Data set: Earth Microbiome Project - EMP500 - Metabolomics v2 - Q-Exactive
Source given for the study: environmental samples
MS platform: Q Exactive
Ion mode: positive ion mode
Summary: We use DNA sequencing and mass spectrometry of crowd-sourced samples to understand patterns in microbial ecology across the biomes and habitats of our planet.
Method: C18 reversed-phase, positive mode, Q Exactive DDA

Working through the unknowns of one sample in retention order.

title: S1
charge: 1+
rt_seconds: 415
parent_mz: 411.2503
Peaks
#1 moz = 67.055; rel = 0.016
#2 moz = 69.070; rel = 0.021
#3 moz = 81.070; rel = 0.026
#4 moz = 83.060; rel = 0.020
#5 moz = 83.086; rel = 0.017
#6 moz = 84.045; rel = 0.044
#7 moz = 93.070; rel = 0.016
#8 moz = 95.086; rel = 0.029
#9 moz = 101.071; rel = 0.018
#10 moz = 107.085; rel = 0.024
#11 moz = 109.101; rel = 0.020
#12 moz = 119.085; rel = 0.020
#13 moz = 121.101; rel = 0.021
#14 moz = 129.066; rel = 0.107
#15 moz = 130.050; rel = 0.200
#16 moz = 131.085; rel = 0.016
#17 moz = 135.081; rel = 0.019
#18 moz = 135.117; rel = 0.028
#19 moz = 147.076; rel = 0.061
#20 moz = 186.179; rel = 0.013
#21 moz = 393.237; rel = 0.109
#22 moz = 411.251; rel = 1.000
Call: The ion is C24H36NaO4+. This ion alone may not settle the call.

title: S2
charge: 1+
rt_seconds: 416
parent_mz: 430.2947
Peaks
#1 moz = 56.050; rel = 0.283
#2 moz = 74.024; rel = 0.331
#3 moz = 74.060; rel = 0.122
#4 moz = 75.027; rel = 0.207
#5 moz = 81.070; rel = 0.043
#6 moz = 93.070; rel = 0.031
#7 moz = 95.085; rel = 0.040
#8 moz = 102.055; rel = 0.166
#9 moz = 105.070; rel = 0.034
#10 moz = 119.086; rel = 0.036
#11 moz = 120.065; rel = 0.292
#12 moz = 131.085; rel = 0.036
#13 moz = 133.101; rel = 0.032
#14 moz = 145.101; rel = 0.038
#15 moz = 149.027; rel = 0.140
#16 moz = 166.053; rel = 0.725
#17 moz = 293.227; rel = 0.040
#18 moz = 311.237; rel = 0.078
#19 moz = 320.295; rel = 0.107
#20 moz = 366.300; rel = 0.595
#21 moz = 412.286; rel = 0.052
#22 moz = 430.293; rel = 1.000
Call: Low-mass fragments fit 145.101 C11H13+, 120.065 C4H10NO3+, 102.055 C4H8NO2+, 95.085 C7H11+, 81.070 C6H9+, 74.060 C3H8NO+, 74.024 C2H4NO2+, 56.050 C3H6N+.

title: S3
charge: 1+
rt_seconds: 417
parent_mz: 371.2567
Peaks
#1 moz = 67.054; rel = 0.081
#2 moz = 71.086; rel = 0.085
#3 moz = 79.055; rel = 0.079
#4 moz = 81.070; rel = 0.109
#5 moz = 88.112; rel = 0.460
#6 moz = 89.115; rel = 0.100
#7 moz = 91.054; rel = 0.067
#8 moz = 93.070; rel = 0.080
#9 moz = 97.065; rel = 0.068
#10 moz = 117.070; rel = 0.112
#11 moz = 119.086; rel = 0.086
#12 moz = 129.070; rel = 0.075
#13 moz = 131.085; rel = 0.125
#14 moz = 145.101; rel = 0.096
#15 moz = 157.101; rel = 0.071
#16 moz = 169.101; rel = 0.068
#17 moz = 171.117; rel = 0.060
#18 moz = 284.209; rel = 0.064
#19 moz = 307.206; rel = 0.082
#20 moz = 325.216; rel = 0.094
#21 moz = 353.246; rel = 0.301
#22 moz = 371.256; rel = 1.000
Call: Best ion formula, uncertain: C22H36NaO3+. A better scan would help confirm this. Confidence 0.85.
Annotated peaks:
  371.256 = C22H36NaO3+ precursor
  353.246 = C22H34NaO2+ (loss of H2O)
  171.117 = C13H15+
  169.101 = C13H13+
  157.101 = C12H13+
  145.101 = C11H13+
  131.085 = C10H11+
  129.070 = C10H9+
  119.086 = C9H11+
  117.070 = C9H9+
  97.065 = C6H9O+
  93.070 = C7H9+
  91.054 = C7H7+
  81.070 = C6H9+
  79.055 = C6H7+
  71.086 = C5H11+
  67.054 = C5H7+

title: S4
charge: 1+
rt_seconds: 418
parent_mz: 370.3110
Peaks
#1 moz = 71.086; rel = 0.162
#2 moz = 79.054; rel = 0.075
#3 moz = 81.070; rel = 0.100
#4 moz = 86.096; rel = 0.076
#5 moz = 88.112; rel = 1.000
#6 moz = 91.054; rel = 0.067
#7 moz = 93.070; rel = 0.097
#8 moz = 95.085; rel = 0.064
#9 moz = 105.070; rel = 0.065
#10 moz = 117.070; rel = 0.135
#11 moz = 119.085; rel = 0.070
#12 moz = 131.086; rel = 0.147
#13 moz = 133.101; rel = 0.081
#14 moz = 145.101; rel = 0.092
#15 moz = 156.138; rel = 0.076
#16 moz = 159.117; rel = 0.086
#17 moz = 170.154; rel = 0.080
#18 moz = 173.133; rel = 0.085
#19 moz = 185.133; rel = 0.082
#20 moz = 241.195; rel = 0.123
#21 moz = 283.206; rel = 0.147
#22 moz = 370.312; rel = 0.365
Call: Candidate ion formulas, none certain: C25H40NO+ (score 0.83, explains 100%). The first would be C25H39NO as [M+H]+. Assuming C25H40NO+: fragments: 283.206 C20H27O+, 241.195 C18H25+, 185.133 C14H17+, 173.133 C13H17+, 170.154 C10H20NO+, 159.117 C12H15+, 156.138 C9H18NO+, 145.101 C11H13+, 133.101 C10H13+, 131.086 C10H11+, 119.085 C9H11+, 117.070 C9H9+, 105.070 C8H9+, 95.085 C7H11+, 93.070 C7H9+, 91.054 C7H7+, 88.112 C5H14N+, 86.096 C5H12N+, 81.070 C6H9+, 79.054 C6H7+, 71.086 C5H11+.

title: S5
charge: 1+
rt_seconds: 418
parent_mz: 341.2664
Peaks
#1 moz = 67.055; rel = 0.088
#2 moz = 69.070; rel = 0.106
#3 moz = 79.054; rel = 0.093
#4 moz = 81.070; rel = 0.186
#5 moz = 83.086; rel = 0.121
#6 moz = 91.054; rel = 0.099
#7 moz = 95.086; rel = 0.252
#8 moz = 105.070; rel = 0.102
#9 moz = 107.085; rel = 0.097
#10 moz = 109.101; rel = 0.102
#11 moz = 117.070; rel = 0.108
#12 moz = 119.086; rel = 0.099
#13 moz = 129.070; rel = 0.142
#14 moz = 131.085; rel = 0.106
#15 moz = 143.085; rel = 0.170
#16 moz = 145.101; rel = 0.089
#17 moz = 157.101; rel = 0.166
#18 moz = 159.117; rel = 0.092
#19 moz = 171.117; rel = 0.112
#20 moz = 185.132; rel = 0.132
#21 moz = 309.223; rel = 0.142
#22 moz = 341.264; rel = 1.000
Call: Candidate ion formulas, none certain: C18H38NaO4+ (score 0.09, explains 95%). Low-mass fragments fit 131.085 C10H11+, 129.070 C10H9+, 119.086 C9H11+, 117.070 C9H9+, 109.101 C8H13+, 107.085 C8H11+, 105.070 C8H9+, 95.086 C7H11+, 91.054 C7H7+, 83.086 C6H11+, 81.070 C6H9+, 79.054 C6H7+, 69.070 C5H9+, 67.055 C5H7+. Commonly read as 91.054 (benzyl or tropylium), though other structures fit.

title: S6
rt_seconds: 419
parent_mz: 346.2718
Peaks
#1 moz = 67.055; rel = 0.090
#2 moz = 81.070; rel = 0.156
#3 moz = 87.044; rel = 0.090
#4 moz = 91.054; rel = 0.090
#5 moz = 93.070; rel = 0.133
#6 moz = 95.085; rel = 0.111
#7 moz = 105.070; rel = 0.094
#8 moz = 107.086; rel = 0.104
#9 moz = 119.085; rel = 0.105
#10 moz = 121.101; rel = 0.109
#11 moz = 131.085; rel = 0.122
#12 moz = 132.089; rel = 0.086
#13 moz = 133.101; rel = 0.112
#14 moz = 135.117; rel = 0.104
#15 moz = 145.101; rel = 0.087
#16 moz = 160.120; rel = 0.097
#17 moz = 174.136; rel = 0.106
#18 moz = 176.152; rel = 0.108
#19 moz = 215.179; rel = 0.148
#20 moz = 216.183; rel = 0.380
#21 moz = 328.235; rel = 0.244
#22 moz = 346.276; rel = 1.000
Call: Low-mass fragments fit 145.101 C11H13+, 135.117 C10H15+, 133.101 C10H13+, 131.085 C10H11+, 121.101 C9H13+, 119.085 C9H11+, 107.086 C8H11+, 105.070 C8H9+, 95.085 C7H11+, 93.070 C7H9+, 91.054 C7H7+, 87.044 C4H7O2+, 81.070 C6H9+, 67.055 C5H7+. Commonly read as 91.054 (benzyl or tropylium), though other structures fit.

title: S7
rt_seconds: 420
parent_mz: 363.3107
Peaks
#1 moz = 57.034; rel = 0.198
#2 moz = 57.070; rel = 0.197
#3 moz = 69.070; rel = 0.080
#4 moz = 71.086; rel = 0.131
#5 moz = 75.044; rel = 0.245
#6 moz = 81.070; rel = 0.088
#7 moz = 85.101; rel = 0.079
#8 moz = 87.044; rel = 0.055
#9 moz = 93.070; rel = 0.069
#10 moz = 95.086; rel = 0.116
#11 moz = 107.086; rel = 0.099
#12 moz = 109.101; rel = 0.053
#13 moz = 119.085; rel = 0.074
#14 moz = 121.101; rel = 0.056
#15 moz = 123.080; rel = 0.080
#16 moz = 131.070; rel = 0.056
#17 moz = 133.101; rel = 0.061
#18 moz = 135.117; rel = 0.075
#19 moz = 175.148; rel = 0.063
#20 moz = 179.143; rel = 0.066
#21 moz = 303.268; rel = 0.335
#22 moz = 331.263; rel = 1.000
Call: The ion is C20H43O5+. A better scan would help confirm this. Some main peaks are unassigned, so the spectrum may be mixed.

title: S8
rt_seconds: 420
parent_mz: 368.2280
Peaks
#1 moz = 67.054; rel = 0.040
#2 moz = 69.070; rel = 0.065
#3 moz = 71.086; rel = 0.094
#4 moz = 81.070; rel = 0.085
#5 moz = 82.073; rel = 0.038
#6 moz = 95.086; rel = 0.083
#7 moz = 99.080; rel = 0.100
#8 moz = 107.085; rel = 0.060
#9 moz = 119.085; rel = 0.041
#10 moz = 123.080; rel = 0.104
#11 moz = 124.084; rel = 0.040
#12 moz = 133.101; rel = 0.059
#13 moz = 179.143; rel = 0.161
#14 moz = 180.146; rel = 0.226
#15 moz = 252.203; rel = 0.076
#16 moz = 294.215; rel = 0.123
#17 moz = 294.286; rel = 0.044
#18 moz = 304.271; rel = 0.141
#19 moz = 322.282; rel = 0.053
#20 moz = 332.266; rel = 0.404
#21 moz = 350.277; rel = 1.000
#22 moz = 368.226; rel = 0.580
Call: Low-mass fragments fit 133.101 C10H13+, 123.080 C8H11O+, 107.085 C8H11+, 99.080 C6H11O+, 95.086 C7H11+, 81.070 C6H9+, 71.086 C5H11+, 69.070 C5H9+.

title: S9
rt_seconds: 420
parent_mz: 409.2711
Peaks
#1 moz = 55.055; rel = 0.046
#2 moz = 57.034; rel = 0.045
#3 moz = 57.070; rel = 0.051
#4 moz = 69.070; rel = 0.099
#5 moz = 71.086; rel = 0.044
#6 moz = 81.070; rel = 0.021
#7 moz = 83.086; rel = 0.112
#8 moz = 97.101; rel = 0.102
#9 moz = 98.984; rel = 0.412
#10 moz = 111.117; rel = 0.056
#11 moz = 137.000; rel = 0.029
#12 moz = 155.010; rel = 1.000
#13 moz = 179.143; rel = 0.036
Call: Ion C20H42O6P+, likely [M+H]+ of C20H41O6P; structure open. Confidence 0.86.
Annotated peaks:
  155.010 = C3H8O5P+
  111.117 = C8H15+
  98.984 = H4O4P+
  97.101 = C7H13+
  83.086 = C6H11+
  71.086 = C5H11+
  69.070 = C5H9+
  57.070 = C4H9+
  57.034 = C3H5O+
  55.055 = C4H7+

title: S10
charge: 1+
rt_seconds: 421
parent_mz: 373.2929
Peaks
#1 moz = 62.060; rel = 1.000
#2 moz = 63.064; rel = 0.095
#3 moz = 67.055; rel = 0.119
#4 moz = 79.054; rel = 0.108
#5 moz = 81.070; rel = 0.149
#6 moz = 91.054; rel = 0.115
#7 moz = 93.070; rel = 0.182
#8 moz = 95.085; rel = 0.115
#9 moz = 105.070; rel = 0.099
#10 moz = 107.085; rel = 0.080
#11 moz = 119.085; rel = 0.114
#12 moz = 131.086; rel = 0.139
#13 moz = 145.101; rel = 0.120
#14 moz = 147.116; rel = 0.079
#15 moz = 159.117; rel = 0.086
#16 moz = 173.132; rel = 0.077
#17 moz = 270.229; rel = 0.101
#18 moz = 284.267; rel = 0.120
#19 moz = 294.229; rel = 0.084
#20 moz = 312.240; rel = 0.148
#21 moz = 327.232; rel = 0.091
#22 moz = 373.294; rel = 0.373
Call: Tentatively the lipid NAE 22:6 (C24H37NO2, [M+H]+). The selected precursor is its M+1 isotope peak. Confidence 0.52.

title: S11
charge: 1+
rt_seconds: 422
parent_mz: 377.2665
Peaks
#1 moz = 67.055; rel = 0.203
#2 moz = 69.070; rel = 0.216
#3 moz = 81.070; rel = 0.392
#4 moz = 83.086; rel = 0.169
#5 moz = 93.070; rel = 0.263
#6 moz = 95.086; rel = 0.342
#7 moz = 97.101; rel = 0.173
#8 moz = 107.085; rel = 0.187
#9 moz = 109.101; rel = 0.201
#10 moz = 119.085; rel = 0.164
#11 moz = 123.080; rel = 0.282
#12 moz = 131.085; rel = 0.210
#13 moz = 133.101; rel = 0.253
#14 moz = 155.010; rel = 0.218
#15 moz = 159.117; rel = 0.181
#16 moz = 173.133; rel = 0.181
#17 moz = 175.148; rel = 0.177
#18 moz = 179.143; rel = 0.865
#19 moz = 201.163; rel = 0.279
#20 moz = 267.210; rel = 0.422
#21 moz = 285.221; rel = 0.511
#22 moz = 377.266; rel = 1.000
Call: Best ion formula, uncertain: C21H38NaO4+. This ion alone may not settle the call. Confidence 0.79.
Annotated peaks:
  377.266 = C21H38NaO4+ precursor
  285.221 = C20H29O+ (loss of CH9NaO3)
  267.210 = C20H27+
  201.163 = C15H21+
  179.143 = C12H19O+
  175.148 = C13H19+
  173.133 = C13H17+
  159.117 = C12H15+
  133.101 = C10H13+
  131.085 = C10H11+
  123.080 = C8H11O+
  119.085 = C9H11+
  109.101 = C8H13+
  107.085 = C8H11+
  97.101 = C7H13+
  95.086 = C7H11+
  93.070 = C7H9+
  83.086 = C6H11+
  81.070 = C6H9+
  69.070 = C5H9+
  67.055 = C5H7+

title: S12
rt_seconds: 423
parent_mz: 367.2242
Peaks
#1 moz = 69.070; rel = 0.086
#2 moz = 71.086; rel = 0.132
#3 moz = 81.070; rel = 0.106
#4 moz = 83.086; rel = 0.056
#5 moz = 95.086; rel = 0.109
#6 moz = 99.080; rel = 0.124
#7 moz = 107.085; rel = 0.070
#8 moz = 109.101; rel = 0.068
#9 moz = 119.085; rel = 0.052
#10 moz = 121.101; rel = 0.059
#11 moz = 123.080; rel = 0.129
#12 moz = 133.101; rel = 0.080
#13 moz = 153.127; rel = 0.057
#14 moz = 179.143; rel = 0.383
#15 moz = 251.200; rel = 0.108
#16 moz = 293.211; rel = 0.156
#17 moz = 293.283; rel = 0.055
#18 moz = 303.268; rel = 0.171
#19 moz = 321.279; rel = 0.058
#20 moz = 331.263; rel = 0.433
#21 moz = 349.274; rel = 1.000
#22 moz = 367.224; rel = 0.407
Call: Low-mass fragments fit 153.127 C10H17O+, 133.101 C10H13+, 123.080 C8H11O+, 121.101 C9H13+, 119.085 C9H11+, 109.101 C8H13+, 107.085 C8H11+, 99.080 C6H11O+, 95.086 C7H11+, 83.086 C6H11+, 81.070 C6H9+, 71.086 C5H11+, 69.070 C5H9+.

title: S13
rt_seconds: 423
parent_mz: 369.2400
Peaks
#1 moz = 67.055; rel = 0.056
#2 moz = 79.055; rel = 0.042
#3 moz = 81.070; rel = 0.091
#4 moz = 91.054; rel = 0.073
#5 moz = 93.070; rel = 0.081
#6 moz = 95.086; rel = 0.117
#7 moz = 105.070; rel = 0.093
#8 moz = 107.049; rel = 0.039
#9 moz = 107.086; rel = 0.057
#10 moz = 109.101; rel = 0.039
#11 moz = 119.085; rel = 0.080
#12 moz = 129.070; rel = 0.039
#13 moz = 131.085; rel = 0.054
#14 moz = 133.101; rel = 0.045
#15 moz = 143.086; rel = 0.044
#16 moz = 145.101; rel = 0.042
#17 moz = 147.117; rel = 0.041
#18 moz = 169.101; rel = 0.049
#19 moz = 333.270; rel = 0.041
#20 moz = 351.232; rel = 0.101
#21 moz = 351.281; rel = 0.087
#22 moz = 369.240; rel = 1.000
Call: Ion C22H34NaO3+, likely [M+Na]+ of C22H34O3; structure open. Confidence 0.85.
Annotated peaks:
  369.240 = C22H34NaO3+ precursor
  169.101 = C13H13+
  147.117 = C11H15+
  145.101 = C11H13+
  143.086 = C11H11+
  133.101 = C10H13+
  131.085 = C10H11+
  129.070 = C10H9+
  119.085 = C9H11+
  109.101 = C8H13+
  107.086 = C8H11+
  107.049 = C7H7O+
  105.070 = C8H9+
  95.086 = C7H11+
  93.070 = C7H9+
  91.054 = C7H7+
  81.070 = C6H9+
  79.055 = C6H7+
  67.055 = C5H7+

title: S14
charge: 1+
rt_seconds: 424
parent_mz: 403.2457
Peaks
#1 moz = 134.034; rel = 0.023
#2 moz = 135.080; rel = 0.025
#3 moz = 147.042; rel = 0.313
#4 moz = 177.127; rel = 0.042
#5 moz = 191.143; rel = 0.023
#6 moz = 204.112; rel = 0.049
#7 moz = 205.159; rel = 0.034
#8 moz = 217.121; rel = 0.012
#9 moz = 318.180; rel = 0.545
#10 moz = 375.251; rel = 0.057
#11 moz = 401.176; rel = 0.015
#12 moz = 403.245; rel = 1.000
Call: Best ion formula, uncertain: C22H36NaO5+. This ion alone may not settle the call. Confidence 0.55.
Annotated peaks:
  403.245 = C22H36NaO5+ precursor
  375.251 = C21H36NaO4+ (loss of CO)
  318.180 = C17H27NaO4+•
  205.159 = C14H21O+
  191.143 = C13H19O+
  177.127 = C12H17O+
  147.042 = C7H8NaO2+
  135.080 = C9H11O+

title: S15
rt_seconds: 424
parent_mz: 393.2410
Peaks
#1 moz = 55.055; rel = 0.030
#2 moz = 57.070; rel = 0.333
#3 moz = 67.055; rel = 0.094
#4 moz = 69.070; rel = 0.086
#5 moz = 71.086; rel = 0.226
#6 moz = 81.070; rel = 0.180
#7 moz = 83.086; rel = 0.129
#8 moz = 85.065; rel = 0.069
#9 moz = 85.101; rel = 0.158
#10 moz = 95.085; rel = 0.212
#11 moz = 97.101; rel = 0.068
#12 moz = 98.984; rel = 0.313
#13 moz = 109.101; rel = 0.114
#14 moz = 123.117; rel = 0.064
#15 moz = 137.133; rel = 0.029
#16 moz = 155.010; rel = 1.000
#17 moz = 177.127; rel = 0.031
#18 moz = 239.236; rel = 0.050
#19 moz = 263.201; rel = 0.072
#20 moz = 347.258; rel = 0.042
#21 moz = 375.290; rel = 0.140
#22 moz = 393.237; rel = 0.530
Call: Candidate ion formulas, none certain: C19H38O6P+ (score 0.10, explains 89%). Low-mass fragments fit 123.117 C9H15+, 109.101 C8H13+, 97.101 C7H13+, 95.085 C7H11+, 85.101 C6H13+, 85.065 C5H9O+, 83.086 C6H11+, 81.070 C6H9+, 71.086 C5H11+, 69.070 C5H9+, 67.055 C5H7+, 57.070 C4H9+.
